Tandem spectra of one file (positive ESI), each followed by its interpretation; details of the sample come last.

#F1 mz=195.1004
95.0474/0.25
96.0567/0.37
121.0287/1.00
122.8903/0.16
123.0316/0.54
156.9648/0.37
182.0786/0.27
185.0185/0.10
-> Tentative composition C11H15O3+. Some main peaks are unassigned, so the spectrum may be mixed. tR 329 s.

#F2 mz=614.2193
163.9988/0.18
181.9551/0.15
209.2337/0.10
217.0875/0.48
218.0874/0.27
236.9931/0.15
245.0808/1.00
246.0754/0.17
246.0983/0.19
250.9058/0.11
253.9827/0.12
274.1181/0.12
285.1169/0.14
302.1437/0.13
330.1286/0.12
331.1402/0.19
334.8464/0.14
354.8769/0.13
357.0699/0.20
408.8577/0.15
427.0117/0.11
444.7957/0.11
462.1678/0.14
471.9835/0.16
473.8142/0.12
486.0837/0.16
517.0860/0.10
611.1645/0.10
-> Formula candidates: C31H36NO12+ (score 0.14, explains 77%). tR 308 s.

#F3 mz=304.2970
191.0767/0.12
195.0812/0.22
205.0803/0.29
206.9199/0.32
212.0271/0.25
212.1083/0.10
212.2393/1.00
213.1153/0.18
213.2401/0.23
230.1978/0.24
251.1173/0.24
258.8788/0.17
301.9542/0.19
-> Ion formula C21H38N+; adduct and structure open. A better scan would help confirm this. Some main peaks are unassigned, so the spectrum may be mixed. tR 333 s.

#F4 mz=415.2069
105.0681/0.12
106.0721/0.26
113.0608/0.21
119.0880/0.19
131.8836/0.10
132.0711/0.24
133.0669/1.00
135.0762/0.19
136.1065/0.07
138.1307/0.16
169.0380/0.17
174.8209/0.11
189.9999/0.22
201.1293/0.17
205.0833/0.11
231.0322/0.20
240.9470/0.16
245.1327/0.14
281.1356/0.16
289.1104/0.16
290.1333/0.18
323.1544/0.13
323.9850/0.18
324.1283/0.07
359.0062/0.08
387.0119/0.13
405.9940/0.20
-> Tentative composition C24H31O6+. A better scan would help confirm this. Some main peaks are unassigned, so the spectrum may be mixed. tR 338 s.

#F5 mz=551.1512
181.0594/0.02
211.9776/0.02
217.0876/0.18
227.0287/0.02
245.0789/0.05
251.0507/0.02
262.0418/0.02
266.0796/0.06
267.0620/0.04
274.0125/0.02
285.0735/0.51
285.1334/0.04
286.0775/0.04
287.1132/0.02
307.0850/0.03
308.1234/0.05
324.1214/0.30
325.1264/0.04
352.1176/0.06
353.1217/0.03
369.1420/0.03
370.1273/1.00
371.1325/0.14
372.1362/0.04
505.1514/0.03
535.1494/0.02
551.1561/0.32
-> Formula candidates: C24H27N2O13+ (score 0.11, explains 100%). tR 309 s.

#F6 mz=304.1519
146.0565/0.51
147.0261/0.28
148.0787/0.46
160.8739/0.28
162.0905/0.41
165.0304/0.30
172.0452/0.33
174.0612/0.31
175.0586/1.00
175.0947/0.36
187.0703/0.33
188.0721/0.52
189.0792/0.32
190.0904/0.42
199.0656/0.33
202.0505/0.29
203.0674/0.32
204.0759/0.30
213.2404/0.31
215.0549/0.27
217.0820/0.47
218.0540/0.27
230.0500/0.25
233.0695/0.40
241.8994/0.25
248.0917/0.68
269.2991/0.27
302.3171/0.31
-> Tentative composition C17H22NO4+. Some main peaks are unassigned, so the spectrum may be mixed. tR 316 s.

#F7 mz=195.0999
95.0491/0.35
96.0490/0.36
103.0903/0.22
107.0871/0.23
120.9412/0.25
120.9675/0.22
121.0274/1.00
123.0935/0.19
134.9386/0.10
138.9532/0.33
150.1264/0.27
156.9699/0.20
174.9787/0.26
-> Ion formula C11H15O3+; adduct and structure open. A better scan would help confirm this. Some main peaks are unassigned, so the spectrum may be mixed. tR 327 s.

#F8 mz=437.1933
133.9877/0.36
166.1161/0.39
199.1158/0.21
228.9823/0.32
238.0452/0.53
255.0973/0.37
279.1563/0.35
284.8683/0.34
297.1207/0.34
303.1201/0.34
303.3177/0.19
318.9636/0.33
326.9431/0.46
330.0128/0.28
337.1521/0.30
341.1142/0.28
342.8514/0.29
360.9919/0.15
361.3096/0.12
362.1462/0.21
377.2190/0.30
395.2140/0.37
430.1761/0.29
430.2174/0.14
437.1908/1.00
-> Tentative composition C24H30NaO6+. A better scan would help confirm this. Some main peaks are unassigned, so the spectrum may be mixed. tR 319 s.

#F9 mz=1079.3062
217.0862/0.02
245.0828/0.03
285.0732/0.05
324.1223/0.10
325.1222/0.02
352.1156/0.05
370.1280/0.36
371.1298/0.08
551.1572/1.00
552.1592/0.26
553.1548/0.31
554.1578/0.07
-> Tentative composition C54H58Cl2N4NaO14+. This ion alone may not settle the call. Some main peaks are unassigned, so the spectrum may be mixed. tR 310 s.

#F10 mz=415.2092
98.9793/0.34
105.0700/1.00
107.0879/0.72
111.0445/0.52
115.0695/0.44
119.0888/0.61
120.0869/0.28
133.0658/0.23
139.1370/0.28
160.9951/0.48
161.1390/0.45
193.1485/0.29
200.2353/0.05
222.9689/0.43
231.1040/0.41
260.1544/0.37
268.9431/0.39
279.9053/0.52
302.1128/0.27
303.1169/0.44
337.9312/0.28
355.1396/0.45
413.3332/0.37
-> Tentative composition C24H31O6+. A better scan would help confirm this. Some main peaks are unassigned, so the spectrum may be mixed. tR 334 s.

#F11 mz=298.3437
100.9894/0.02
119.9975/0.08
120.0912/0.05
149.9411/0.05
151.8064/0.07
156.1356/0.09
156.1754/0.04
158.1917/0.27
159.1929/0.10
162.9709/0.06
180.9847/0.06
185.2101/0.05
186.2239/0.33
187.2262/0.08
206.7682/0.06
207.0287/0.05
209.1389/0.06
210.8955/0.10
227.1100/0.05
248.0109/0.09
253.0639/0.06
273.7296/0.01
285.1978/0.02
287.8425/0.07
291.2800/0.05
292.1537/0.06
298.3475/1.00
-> Tentative composition C20H44N+. A better scan would help confirm this. tR 350 s.

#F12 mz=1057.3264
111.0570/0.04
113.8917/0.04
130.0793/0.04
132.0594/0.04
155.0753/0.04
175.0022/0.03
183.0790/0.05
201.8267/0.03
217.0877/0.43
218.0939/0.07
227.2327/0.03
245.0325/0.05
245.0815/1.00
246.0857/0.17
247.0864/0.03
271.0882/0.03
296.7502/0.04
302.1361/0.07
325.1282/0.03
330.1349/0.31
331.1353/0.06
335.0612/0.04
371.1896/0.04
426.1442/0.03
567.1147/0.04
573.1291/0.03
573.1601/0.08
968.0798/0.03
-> Likely CCC(NC(=O)Cc1c(C)c2ccc(OC)c(C)c2oc1=O)C(=O)NC(Cc1ccc(Cl)cc1)C(=O)O or a close isomer (C27H29ClN2O7, [2M+H]+). This ion alone may not settle the call. tR 312 s.
Peak assignments: 111.0570 C5H7N2O+

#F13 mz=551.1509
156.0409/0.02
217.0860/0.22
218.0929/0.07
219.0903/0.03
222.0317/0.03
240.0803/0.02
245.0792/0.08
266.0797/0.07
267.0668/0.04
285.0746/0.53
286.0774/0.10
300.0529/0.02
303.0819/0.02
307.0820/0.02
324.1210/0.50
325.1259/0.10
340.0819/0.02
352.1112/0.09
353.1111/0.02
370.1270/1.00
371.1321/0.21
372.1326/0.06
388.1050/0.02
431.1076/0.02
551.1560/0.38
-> Formula candidates: C24H27N2O13+ (score 0.13, explains 100%). tR 312 s.

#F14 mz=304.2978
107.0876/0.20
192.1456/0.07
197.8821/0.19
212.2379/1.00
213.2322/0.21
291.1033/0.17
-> Tentative composition C21H38N+. tR 332 s.
Peak assignments: 212.2379 C14H30N+; 107.0876 C8H11+

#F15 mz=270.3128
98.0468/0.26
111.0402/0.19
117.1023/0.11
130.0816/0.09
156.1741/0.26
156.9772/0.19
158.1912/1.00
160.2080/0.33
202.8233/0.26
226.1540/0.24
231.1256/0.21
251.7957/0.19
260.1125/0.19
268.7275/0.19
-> Tentative composition C18H40N+. A better scan would help confirm this. tR 325 s.

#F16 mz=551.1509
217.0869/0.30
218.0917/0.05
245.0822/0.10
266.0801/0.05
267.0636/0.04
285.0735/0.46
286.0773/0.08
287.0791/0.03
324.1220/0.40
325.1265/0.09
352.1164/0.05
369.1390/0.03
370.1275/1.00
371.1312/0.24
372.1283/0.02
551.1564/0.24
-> Tentatively CCC(NC(=O)Cc1c(C)c2ccc(OC)c(C)c2oc1=O)C(=O)NC(Cc1ccc(Cl)cc1)C(=O)O or a related isomer (C27H29ClN2O7, [M+Na]+). This ion alone may not settle the call. tR 310 s.
Peak assignments: 551.1564 C27H29ClN2NaO7+ precursor; 217.0869 C13H13O3+

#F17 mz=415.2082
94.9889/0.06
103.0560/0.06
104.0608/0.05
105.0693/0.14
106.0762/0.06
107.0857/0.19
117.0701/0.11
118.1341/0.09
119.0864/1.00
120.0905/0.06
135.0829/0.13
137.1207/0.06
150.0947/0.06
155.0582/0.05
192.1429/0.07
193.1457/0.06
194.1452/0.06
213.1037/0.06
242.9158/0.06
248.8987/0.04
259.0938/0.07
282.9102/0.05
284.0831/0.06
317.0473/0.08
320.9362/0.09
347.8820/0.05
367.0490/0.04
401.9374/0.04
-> Ion C22H32NaO6+, likely [M+Na]+ of C22H32O6; structure open. tR 321 s.
Ranked candidates for C22H32O6 [M+Na]+: CC(=O)OC1(C)C(OC(=O)C2(C)OC2C)CCC2(C)CC(=O)C(=C(C)C)CC21, p=43%; something else, p=57%
Peak assignments: 259.0938 C13H16NaO4+; 193.1457 C9H21O4+; 119.0864 C9H11+; 117.0701 C9H9+; 107.0857 C8H11+; 103.0560 C8H7+

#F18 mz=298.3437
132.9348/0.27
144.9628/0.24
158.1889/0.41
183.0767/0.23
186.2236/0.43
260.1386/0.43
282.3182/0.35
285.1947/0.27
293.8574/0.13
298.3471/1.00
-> Tentative composition C20H44N+. A better scan would help confirm this. tR 352 s.

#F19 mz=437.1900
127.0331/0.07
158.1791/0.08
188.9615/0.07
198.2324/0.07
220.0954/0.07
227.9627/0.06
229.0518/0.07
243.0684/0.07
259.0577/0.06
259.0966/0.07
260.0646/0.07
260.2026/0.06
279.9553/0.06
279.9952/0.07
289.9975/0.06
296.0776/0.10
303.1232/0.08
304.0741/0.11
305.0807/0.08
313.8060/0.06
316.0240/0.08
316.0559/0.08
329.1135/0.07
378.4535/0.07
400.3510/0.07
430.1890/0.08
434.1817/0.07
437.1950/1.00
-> Tentative composition C24H30NaO6+. A better scan would help confirm this. tR 322 s.

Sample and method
Instrument: maXis
Preparation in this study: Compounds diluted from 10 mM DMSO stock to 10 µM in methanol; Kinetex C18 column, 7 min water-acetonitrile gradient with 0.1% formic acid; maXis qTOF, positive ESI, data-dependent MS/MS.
Sample: run type: standard; material: natural product library compound MLS001049144; method: Bruker maXis qTOF, positive ESI, C18 reversed phase LC-MS/MS
Title: NIH Natural Products Library
MassIVE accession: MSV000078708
